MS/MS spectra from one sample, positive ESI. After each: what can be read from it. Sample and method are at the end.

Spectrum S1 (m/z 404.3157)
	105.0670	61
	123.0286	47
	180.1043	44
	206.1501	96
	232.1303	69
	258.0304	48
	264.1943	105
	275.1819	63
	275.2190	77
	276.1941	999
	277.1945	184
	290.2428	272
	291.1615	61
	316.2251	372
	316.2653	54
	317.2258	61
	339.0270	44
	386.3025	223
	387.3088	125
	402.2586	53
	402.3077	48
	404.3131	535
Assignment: Tentative composition C25H42NO3+. Confidence 0.63. Eluted at 7.6 min.
Assigned peaks: 404.3131 C25H42NO3+ precursor; 386.3025 C25H40NO2+; 316.2653 C21H34NO+; 316.2251 C20H30NO2+; 276.1941 C17H26NO2+; 264.1943 C16H26NO2+; 232.1303 C14H18NO2+

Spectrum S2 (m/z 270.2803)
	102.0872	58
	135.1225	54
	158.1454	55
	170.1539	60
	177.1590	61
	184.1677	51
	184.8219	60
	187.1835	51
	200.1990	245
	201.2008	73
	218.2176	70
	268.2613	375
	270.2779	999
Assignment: Tentative composition C17H36NO+. This scan alone may not settle the call. Eluted at 8.0 min.

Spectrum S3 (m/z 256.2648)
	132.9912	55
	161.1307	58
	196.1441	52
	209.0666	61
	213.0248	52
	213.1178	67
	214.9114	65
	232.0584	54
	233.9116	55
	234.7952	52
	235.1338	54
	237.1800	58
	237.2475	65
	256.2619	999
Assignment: Tentative composition C16H34NO+. Possibly formed in the source. Eluted at 8.1 min.

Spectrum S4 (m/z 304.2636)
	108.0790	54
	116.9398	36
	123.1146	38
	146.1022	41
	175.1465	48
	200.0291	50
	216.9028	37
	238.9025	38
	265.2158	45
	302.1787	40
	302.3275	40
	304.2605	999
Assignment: Tentative composition C18H35NNaO+. Another ion of the same compound would help confirm this. Eluted at 8.5 min.

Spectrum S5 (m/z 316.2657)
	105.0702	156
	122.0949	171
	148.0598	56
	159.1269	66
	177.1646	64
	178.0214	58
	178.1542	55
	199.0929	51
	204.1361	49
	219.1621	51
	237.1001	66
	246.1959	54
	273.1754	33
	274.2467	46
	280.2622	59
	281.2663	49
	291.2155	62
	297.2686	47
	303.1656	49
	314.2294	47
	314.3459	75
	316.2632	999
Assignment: Tentative composition C21H34NO+. Eluted at 8.5 min.

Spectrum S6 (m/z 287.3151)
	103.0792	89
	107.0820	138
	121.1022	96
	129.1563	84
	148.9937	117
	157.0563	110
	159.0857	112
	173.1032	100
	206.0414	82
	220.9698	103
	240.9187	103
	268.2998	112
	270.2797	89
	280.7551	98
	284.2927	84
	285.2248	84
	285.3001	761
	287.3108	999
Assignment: Tentative composition C18H40NO+. The selected precursor is its M+1 isotope peak. Eluted at 8.5 min.

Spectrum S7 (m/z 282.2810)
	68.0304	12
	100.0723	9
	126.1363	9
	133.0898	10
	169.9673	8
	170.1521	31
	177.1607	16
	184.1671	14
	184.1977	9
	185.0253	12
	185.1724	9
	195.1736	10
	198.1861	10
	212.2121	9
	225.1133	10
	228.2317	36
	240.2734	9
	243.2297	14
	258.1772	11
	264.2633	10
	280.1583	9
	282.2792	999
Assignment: Tentative composition C18H36NO+. Eluted at 8.6 min.

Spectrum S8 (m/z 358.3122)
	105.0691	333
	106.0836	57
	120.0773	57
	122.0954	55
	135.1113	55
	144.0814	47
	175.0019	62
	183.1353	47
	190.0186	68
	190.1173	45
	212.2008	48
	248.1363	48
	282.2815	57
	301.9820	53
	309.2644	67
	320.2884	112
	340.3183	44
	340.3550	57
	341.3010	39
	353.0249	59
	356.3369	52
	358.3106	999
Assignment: Tentative composition C24H40NO+. This scan alone may not settle the call. Eluted at 9.1 min.

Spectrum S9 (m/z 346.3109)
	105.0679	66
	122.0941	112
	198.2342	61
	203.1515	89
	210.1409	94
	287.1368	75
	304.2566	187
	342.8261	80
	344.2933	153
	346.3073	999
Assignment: Tentative composition C23H40NO+. This scan alone may not settle the call. Eluted at 9.2 min.

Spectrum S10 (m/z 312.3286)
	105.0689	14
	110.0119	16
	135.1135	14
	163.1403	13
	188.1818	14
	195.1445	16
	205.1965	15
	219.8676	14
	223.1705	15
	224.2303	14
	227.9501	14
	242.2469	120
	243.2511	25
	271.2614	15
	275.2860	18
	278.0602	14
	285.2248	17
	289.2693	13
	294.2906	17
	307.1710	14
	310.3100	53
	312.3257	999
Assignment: Tentative composition C20H42NO+. This scan alone may not settle the call. Eluted at 9.4 min.

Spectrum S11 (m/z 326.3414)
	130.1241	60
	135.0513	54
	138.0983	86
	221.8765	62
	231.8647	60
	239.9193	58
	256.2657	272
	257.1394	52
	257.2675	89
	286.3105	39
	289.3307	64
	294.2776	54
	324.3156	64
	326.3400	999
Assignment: [M+H]+ of C21H43NO; probably amylamine-C16:0, CCCCCCCCCCCCCCCC(=O)NCCCCC or a near isomer. Eluted at 9.9 min.

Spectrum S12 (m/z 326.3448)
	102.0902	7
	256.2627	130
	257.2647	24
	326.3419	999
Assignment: Ion C21H44NO+, likely [M+H]+ of C21H43NO; structure open. Confidence 1.00. Eluted at 10.0 min.
Assigned peaks: 326.3419 C21H44NO+ precursor; 256.2627 C16H34NO+; 102.0902 C5H12NO+
Ranked candidates for C21H43NO [M+H]+: 16% amylamine-C16:0, CCCCCCCCCCCCCCCC(=O)NCCCCC; 10% N-(3-methylbutyl)hexadecanamide, CCCCCCCCCCCCCCCC(=O)NCCC(C)C; 6% CCCCCCCCCCCCCCCC(=O)NCC(C)CC (in silico); 68% not listed

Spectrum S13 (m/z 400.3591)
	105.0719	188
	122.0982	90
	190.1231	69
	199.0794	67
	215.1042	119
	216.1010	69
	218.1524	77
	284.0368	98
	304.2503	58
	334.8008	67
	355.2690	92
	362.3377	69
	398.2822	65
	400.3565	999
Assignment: Ion C27H46NO+, likely [M+H]+ of C27H45NO; structure open. Eluted at 10.5 min.

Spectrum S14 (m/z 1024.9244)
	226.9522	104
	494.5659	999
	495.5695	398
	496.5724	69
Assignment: Tentative composition C66H122NO6+. Confidence 0.67. Eluted at 11.3 min.
Assigned peaks: 494.5659 C34H72N+

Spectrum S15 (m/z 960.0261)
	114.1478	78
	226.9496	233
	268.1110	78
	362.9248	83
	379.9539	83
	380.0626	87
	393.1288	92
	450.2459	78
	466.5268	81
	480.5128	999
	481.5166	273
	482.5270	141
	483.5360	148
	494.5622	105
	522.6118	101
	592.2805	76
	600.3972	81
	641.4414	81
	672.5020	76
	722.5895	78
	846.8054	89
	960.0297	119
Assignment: Tentative composition C64H131N2O2+. Another ion of the same compound would help confirm this. Confidence 0.68. Eluted at 12.5 min.
Assigned peaks: 960.0297 C64H131N2O2+ precursor; 494.5622 C34H72N+; 482.5270 C32H68NO+; 480.5128 C32H66NO+

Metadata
Species: Cyanobacteria
Instrument: maXis
Study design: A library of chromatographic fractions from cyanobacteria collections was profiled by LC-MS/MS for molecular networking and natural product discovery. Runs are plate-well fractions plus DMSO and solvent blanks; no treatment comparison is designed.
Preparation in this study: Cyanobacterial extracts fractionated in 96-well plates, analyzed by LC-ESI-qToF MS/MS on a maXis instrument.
Method: LC-ESI-qToF MS/MS, maXis
Dataset: Cyanobacteria
